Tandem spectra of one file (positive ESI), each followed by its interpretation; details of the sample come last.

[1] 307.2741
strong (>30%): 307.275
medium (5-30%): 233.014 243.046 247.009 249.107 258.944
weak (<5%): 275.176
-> Ion formula C17H36N2NaO+; adduct and structure open. This ion alone may not settle the call. Observed at 17.0 min.

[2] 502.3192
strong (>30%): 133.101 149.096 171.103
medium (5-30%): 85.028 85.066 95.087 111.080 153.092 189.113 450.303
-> [M+NH4]+ of C29H40O6, probably CCCc1ccc(C2OC(C(O)CO)C3OC(c4ccc(CCC)cc4)OC(CCC)C3O2)cc1. Class: Benzene and substituted derivatives. Observed at 17.1 min.
Fragment ions: 189.113 = C9H17O4+; 171.103 = C9H15O3+; 153.092 = C9H13O2+; 149.096 = C10H13O+; 133.101 = C10H13+; 95.087 = C7H11+; 85.066 = C5H9O+; 85.028 = C4H5O2+
Chance of each structure for C29H40O6 [M+NH4]+: CCCc1ccc(C2OC(C(O)CO)C3OC(c4ccc(CCC)cc4)OC(CCC)C3O2)cc1, p=78%; other, p=22%

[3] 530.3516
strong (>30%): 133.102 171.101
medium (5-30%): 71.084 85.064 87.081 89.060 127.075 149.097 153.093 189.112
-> Ion C31H48NO6+, likely [M+NH4]+ of C31H44O6; structure open. Observed at 17.1 min.
Fragment ions: 189.112 = C9H17O4+; 171.101 = C9H15O3+; 149.097 = C10H13O+; 133.102 = C10H13+; 127.075 = C7H11O2+; 87.081 = C5H11O+

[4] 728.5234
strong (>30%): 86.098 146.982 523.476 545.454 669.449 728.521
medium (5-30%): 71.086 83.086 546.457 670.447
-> Ion C38H76NNaO8P+, likely [M+Na]+ of C38H76NO8P; structure open. Class: Glycerophospholipids. Observed at 17.2 min.
Fragment ions: 728.521 = precursor; 670.447 = C34H66NNaO8P+; 669.449 = C35H67NaO8P+; 545.454 = C33H62NaO4+; 523.476 = C33H63O4+; 146.982 = C2H5NaO4P+; 86.098 = C5H12N+; 83.086 = C6H11+; 71.086 = C5H11+

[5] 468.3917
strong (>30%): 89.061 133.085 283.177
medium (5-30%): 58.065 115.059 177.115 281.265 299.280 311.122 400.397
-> Ion formula probably C24H54NO7+. Class: Organooxygen compounds. A better scan would help confirm this. Observed at 17.3 min.
Fragment ions: 283.177 = C12H27O7+

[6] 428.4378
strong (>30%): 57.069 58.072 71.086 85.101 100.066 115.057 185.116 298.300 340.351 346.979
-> Unknown. Observed at 17.3 min.

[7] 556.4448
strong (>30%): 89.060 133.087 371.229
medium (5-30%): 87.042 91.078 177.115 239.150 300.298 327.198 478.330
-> Ion formula C28H62NO9+; adduct and structure open. Class: Organooxygen compounds. A better scan would help confirm this. Observed at 17.3 min.
Fragment ions: 371.229 = C16H35O9+; 239.150 = C10H23O6+; 177.115 = C11H15NO+•; 89.060 = C4H9O2+

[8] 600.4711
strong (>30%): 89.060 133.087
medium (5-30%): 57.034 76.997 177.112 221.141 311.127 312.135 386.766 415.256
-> Likely Polidocanol, CCCCCCCCCCCCOCCOCCOCCOCCOCCOCCOCCOCCOCCO or a close isomer (C30H62O10, [M+NH4]+). Class: Organooxygen compounds. Observed at 17.3 min.
Fragment ions: 415.256 = C18H39O10+; 177.112 = C8H17O4+; 133.087 = C6H13O3+; 89.060 = C4H9O2+; 57.034 = C3H5O+
Chance of each structure for C30H62O10 [M+NH4]+: Polidocanol, CCCCCCCCCCCCOCCOCCOCCOCCOCCOCCOCCOCCOCCO, p=83%; other, p=17%

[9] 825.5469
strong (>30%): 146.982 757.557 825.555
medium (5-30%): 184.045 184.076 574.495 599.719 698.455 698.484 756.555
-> No annotation. Observed at 17.4 min.

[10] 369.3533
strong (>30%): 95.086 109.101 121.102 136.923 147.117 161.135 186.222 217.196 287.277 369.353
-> Ion formula C27H45+; adduct and structure open. Observed at 17.4 min.

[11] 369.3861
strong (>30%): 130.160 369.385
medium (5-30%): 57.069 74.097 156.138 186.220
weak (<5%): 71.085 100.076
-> Ion C23H49N2O+, likely [M+H]+ of C23H48N2O; structure open. Class: Organic carbonic acids and derivatives. Observed at 17.6 min.
Fragment ions: 369.385 = precursor; 156.138 = C9H18NO+; 130.160 = C8H20N+; 100.076 = C5H10NO+; 74.097 = C4H12N+; 71.085 = C5H11+
Chance of each structure for C23H48N2O [M+H]+: CCCCCCCCCCCCCCNC(=O)N(CCCC)CCCC (in silico), p=14%; other, p=86%

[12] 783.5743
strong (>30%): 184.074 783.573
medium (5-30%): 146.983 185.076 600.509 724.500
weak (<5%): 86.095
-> Ion formula probably C42H82NNaO8P+. Class: Glycerophospholipids. What was isolated is the M+1 isotope of that ion. Observed at 17.6 min.

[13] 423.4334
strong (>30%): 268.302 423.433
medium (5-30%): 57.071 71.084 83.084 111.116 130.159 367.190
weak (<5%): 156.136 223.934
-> Ion formula probably C27H55N2O+. Observed at 17.6 min.
Fragment ions: 423.433 = precursor; 268.302 = C18H38N+; 130.159 = C8H20N+; 57.071 = C4H9+

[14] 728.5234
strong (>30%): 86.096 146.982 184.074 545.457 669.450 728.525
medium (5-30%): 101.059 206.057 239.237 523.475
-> Ion C38H76NNaO8P+, likely [M+Na]+ of C38H76NO8P; structure open. Class: Glycerophospholipids. Observed at 17.7 min.
Fragment ions: 728.525 = precursor; 669.450 = C35H67NaO8P+; 523.475 = C33H63O4+; 239.237 = C16H31O+; 206.057 = C11H10O4+•; 146.982 = C2H5NaO4P+; 101.059 = C5H9O2+

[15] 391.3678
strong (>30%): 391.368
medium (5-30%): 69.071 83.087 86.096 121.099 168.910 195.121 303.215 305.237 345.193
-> Ion formula probably C23H48N2NaO+. This ion alone may not settle the call. Observed at 17.7 min.

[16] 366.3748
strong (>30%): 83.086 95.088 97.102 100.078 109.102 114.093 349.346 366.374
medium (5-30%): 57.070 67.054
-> Tentatively the lipid FA 24:1 amide (C24H47NO, [M+H]+). Observed at 17.7 min.
Fragment ions: 366.374 = precursor; 349.346 = C24H45O+; 114.093 = C6H12NO+; 109.102 = C8H13+; 97.102 = C7H13+; 83.086 = C6H11+; 67.054 = C5H7+; 57.070 = C4H9+

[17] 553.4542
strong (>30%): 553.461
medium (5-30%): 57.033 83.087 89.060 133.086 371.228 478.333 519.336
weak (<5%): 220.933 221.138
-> No confident match or formula. Observed at 17.8 min.

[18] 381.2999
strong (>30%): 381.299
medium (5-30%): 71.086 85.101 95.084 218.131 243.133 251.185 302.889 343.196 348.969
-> Ion formula C21H42NaO4+; adduct and structure open. This ion alone may not settle the call. Observed at 17.8 min.

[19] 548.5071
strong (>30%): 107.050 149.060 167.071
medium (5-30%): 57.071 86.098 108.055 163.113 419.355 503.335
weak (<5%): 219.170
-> Likely Irganox 1076, CCCCCCCCCCCCCCCCCCOC(=O)CCc1cc(C(C)(C)C)c(O)c(C(C)(C)C)c1 or a close isomer (C35H62O3, [M+NH4]+). Class: Fatty Acyls. Observed at 17.9 min.
Fragment ions: 419.355 = C27H47O3+; 167.071 = C9H11O3+; 163.113 = C11H15O+; 149.060 = C9H9O2+; 107.050 = C7H7O+; 57.071 = C4H9+
Chance of each structure for C35H62O3 [M+NH4]+: Irganox 1076, CCCCCCCCCCCCCCCCCCOC(=O)CCc1cc(C(C)(C)C)c(O)c(C(C)(C)C)c1, p=40%; other, p=60%

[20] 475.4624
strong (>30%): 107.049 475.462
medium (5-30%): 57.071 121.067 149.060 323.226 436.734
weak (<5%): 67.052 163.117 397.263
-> Not annotated. Observed at 17.9 min.

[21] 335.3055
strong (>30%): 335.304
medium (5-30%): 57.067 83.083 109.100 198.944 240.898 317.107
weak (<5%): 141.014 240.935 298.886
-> Ion formula C19H40N2NaO+; adduct and structure open. This ion alone may not settle the call. Observed at 18.0 min.

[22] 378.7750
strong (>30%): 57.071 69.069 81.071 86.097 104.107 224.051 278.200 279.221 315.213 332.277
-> Unassigned. Observed at 18.1 min.

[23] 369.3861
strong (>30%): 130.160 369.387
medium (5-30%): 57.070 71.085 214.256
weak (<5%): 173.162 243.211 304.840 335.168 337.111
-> Ion C23H49N2O+, likely [M+H]+ of C23H48N2O; structure open. A better scan would help confirm this. Observed at 18.1 min.
Fragment ions: 369.387 = precursor; 130.160 = C8H20N+; 71.085 = C5H11+; 57.070 = C4H9+

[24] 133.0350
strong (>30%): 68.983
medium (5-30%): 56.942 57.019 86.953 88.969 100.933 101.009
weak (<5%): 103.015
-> Reads as magnesium adduct ion (MgC3H9O4+). Observed at 18.1 min.

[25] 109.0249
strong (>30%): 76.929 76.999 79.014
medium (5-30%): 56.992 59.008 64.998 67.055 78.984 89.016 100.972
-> Precursor loses CH2O to 79.014, CH4O to 76.999. Observed at 18.1 min.

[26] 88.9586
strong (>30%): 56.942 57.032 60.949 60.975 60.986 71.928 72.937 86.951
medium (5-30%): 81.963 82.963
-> Likely inorganic or metal-containing ion. Observed at 18.2 min.

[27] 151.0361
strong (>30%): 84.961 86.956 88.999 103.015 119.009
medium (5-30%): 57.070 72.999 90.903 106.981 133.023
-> Precursor loses CH4O to 119.009. Observed at 18.2 min.

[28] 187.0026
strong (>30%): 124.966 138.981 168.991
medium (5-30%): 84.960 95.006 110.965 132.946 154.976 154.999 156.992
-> Likely inorganic or metal-containing ion. Observed at 18.2 min.

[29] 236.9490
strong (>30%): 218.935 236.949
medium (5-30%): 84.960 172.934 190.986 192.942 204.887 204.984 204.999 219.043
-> Likely inorganic or metal-containing ion. Observed at 18.2 min.

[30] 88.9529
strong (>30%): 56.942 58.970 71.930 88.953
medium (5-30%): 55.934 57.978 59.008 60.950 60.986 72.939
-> Likely inorganic or metal-containing ion. Observed at 18.2 min.

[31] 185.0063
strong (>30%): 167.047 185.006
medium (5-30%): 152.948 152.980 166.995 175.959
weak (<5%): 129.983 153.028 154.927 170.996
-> Ion C5H6NaO6+, likely [M+Na]+ of C5H6O6; structure open. Observed at 18.3 min.

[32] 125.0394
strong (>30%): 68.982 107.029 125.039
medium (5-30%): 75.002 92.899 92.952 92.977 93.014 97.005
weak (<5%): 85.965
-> Reads as aluminium adduct ion (AlC2H10O4+). Observed at 18.3 min.

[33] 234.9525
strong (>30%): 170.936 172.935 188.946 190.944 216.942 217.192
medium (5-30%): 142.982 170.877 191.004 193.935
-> Likely inorganic or metal-containing ion. Observed at 18.3 min.

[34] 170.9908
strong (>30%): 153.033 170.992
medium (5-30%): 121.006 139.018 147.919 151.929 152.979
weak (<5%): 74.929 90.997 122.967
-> Reads as calcium adduct ion (CaC4H7N2OS+). Observed at 18.3 min.

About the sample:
Species: Mus musculus
Mass spectrometer: 6545 Q-TOF LC/MS
Study design: Bronchoalveolar lavage fluid from mice with or without induced acute respiratory distress syndrome (ARDS) was profiled by untargeted LC-MS/MS. ARDS mice received sham, LPS, or engineered extracellular vesicles (IL4 or IL10) treatments, compared with healthy controls.
Treatment: ARDS, sham treatment
Latitude and longitude as deposited: 40.00 N, 83.02 W
Material: bronchoalveolar lavage fluid
Extract: chloroform-methanol-water (1:3:1)
Health: ARDS
Project: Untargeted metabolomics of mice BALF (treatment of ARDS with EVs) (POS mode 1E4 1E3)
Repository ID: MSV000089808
